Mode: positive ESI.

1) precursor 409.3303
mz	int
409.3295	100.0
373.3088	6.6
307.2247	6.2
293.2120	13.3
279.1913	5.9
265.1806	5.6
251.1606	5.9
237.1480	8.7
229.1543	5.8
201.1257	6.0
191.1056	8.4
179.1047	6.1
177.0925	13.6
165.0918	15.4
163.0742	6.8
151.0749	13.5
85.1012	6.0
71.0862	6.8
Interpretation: Ion formula probably C25H45O4+. This scan alone may not settle the call. Confidence 0.77. tR 119 s.
Peaks: 71.0862: C5H11+; 85.1012: C6H13+; 151.0749: C9H11O2+; 163.0742: C10H11O2+; 165.0918: C10H13O2+; 191.1056: C12H15O2+; 237.1480: C14H21O3+; 265.1806: C16H25O3+; 293.2120: C18H29O3+; 307.2247: C19H31O3+; 373.3088: C25H41O2+ (2 H2O lost); 409.3295: C25H45O4+ (precursor)

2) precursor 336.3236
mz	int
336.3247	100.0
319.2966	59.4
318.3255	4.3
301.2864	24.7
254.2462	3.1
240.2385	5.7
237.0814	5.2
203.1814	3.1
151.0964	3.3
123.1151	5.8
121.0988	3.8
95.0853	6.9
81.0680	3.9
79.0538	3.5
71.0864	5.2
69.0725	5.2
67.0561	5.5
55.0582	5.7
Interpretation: Ion formula probably C22H42NO+. This scan alone may not settle the call. tR 122 s.

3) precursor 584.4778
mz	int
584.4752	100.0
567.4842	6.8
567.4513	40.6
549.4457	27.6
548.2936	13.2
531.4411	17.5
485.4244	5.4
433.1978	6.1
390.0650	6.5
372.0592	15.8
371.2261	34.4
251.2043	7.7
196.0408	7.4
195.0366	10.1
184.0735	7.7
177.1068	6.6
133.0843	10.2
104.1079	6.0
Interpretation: Mass differences fit NH3 to 567.4513, H2O + NH3 to 549.4457. Fragments with one fitting formula: 104.1079 C5H14NO+. No formula scored well. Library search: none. tR 126 s.

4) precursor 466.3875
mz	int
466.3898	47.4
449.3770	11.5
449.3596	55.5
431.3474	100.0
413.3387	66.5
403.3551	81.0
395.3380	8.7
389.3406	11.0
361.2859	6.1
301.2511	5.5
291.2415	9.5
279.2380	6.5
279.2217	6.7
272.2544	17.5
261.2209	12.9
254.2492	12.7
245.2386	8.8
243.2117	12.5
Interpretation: Ion formula C28H52NO4+; adduct and structure open. Confidence 1.00. tR 120 s.
Peaks: 243.2117: C18H27+; 254.2492: C16H32NO+; 261.2209: C18H29O+; 389.3406: C26H45O2+ (C2H7NO2 lost); 403.3551: C27H47O2+ (CH5NO2 lost); 413.3387: C28H45O2+ (2 H2O + NH3 lost); 449.3596: C28H49O4+ (NH3 lost); 466.3898: C28H52NO4+ (precursor)

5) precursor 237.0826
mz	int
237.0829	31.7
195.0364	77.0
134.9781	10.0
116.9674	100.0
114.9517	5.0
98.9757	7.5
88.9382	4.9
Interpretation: Likely calcium adduct ion: CaC8H21O3S+. Confidence 0.93. tR 127 s.

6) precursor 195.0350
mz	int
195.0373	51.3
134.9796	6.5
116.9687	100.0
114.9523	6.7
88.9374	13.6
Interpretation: Reads as inorganic or metal-containing ion. Confidence 0.80. tR 121 s.

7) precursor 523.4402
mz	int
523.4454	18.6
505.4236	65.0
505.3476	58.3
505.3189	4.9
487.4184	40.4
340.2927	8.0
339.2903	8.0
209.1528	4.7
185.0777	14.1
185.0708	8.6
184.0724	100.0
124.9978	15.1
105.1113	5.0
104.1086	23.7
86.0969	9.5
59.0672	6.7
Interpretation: Mass differences fit 2 H2O to 487.4184. Fragments with one fitting formula: 86.0969 C5H12N+. No formula scored well. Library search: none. tR 127 s.

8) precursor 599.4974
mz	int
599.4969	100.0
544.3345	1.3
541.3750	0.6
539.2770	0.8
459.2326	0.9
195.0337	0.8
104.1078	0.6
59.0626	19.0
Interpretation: Ion formula probably C34H67N2O6+. This ion alone may not settle the call. tR 108 s.

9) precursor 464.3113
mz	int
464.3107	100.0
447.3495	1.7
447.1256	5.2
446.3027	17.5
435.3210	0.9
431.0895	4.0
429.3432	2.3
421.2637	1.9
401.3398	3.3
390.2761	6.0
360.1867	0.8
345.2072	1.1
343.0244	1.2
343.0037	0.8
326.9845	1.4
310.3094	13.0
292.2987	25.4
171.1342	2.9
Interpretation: Probably LPE O-18:2, C23H46NO6P, as [M+H]+. This scan alone may not settle the call. Confidence 0.80. tR 132 s.
Peaks: 292.2987: C20H38N+; 310.3094: C20H40NO+; 390.2761: C20H41NO4P+ (C3H6O2 lost); 446.3027: C23H45NO5P+ (H2O lost); 464.3107: C23H47NO6P+ (precursor)

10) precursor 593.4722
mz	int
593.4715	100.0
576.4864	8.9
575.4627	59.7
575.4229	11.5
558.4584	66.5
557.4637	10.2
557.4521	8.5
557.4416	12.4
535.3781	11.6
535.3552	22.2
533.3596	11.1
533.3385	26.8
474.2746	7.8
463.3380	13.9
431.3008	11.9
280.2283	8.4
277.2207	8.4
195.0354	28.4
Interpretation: Mass differences fit H2O to 575.4627, 2 H2O to 557.4521. No formula scored well. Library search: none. tR 121 s.

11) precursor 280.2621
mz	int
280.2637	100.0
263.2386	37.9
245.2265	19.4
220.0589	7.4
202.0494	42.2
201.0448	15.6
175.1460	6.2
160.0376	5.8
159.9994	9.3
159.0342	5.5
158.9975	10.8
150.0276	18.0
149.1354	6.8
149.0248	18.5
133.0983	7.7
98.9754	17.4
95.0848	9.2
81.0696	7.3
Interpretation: Ion formula probably C18H34NO+. tR 132 s.

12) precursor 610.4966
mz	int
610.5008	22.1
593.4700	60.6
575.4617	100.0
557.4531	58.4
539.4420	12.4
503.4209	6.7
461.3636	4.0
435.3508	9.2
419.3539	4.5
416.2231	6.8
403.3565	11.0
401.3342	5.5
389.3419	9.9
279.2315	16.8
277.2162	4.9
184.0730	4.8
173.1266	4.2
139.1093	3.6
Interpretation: Ion formula probably C36H68NO6+. This scan alone may not settle the call. tR 118 s.

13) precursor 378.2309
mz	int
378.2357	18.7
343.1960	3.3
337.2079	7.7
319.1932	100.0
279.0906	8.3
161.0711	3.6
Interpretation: No formula scored well. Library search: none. tR 119 s.

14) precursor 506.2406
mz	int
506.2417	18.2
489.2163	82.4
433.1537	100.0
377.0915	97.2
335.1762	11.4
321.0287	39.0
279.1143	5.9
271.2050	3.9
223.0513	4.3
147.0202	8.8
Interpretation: C23H42NO7P2+; most likely C23H38O7P2 as [M+NH4]+. No structure assigned. Confidence 0.81. tR 131 s.
Peaks: 147.0202: C5H8O3P+; 223.0513: C11H12O3P+; 279.1143: C15H20O3P+; 321.0287: C11H15O7P2+; 377.0915: C15H23O7P2+; 433.1537: C19H31O7P2+ (C4H11N lost); 489.2163: C23H39O7P2+ (NH3 lost); 506.2417: C23H42NO7P2+ (precursor)
Structure candidates for C23H38O7P2 [M+NH4]+, most likely first: CC(C)(C)c1cc(C(C)(C)C)c(OP2OCC3(CO2)COP(=O)(O)OC3)c(C(C)(C)C)c1 (in silico) 18%; none of these 82%

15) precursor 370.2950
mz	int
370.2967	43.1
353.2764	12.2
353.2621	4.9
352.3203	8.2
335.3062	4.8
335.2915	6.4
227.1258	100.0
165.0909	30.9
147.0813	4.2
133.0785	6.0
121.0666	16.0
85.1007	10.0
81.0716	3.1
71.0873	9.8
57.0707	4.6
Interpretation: Ion formula C21H40NO4+; adduct and structure open. This scan alone may not settle the call. tR 98 s.

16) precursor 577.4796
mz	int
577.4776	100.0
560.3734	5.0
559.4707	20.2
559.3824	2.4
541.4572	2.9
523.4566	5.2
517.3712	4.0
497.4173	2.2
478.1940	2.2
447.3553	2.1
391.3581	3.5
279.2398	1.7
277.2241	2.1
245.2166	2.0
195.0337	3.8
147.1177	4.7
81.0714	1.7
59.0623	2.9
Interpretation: C36H65O5+; most likely C36H64O5 as [M+H]+. No structure assigned. Confidence 0.71. tR 124 s.
Peaks: 147.1177: C11H15+; 391.3581: C26H47O2+; 497.4173: C30H57O5+ (C6H8 lost); 541.4572: C36H61O3+ (2 H2O lost); 559.4707: C36H63O4+ (H2O lost); 577.4776: C36H65O5+ (precursor)

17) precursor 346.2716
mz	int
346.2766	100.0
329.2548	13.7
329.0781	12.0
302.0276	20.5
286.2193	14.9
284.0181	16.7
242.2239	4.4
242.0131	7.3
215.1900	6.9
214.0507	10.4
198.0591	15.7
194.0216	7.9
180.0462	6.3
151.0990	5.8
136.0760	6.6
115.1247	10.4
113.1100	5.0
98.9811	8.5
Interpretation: Ion formula probably C22H36NO2+. This scan alone may not settle the call. tR 101 s.

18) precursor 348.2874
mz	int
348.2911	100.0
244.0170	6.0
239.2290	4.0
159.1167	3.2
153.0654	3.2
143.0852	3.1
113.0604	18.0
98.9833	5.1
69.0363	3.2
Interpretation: Ion formula probably C22H38NO2+. This scan alone may not settle the call. Confidence 0.83. tR 124 s.
Peaks: 113.0604: C6H9O2+; 143.0852: C11H11+; 159.1167: C12H15+; 348.2911: C22H38NO2+ (precursor)

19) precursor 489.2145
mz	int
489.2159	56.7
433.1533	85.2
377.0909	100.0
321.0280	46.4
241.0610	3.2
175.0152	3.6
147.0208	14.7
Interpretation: Ion formula probably C23H39O7P2+. This ion alone may not settle the call. Confidence 0.80. tR 130 s.
Peaks: 147.0208: C5H8O3P+; 321.0280: C11H15O7P2+; 377.0909: C15H23O7P2+; 433.1533: C19H31O7P2+ (C4H8 lost); 489.2159: C23H39O7P2+ (precursor)

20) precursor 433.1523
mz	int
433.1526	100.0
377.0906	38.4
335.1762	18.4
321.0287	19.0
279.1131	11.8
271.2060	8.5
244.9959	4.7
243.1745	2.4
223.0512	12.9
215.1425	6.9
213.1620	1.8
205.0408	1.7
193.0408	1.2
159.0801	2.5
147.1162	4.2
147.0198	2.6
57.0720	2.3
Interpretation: Mass differences fit C4H8 to 377.0906, H3PO4 to 335.1762. No formula scored well. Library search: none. tR 132 s.

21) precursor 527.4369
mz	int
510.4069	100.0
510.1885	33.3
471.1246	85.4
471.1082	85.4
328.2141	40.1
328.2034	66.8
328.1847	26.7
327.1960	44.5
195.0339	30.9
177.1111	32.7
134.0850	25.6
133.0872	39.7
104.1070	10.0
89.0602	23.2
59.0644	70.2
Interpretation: Fragments with one fitting formula: 104.1070 C5H14NO+, 89.0602 C4H9O2+. Possible markers: 89.0602 (polyethylene glycol unit). No formula scored well. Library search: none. tR 127 s.

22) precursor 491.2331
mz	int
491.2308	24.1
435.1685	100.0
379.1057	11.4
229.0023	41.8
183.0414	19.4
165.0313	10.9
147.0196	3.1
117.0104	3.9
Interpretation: Ion formula probably C23H41O7P2+. Class: Benzene and substituted derivatives. Confidence 0.59. tR 113 s.
Peaks: 165.0313: C5H10O4P+; 229.0023: C5H11O6P2+; 379.1057: C15H25O7P2+; 435.1685: C19H33O7P2+ (C4H8 lost); 491.2308: C23H41O7P2+ (precursor)

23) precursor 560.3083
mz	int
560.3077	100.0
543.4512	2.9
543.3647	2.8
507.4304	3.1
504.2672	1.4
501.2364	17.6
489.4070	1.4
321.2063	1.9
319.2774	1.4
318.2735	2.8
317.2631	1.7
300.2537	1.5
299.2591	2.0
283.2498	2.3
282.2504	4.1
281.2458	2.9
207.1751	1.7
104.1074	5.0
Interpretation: Tentatively the lipid LPC 18:1 (C26H52NO7P, [M+K]+). This scan alone may not settle the call. Confidence 0.69. tR 116 s.
Peaks: 104.1074: C5H14NO+; 207.1751: C14H23O+; 281.2458: C18H33O2+; 299.2591: C18H35O3+; 300.2537: C17H34NO3+; 501.2364: C23H43KO7P+ (C3H9N lost); 560.3077: C26H52KNO7P+ (precursor)

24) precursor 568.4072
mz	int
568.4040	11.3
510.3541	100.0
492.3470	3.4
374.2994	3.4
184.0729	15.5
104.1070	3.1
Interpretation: Formula candidates: C34H54N3O4+ (score 0.09, explains 93%). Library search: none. tR 128 s.

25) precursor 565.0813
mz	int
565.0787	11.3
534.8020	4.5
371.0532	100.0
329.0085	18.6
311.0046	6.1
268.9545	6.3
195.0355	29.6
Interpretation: Formula candidates: C16H27N2O16P2+ (score 0.30, explains 84%). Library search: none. tR 100 s.

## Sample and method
Source: Homo sapiens
Run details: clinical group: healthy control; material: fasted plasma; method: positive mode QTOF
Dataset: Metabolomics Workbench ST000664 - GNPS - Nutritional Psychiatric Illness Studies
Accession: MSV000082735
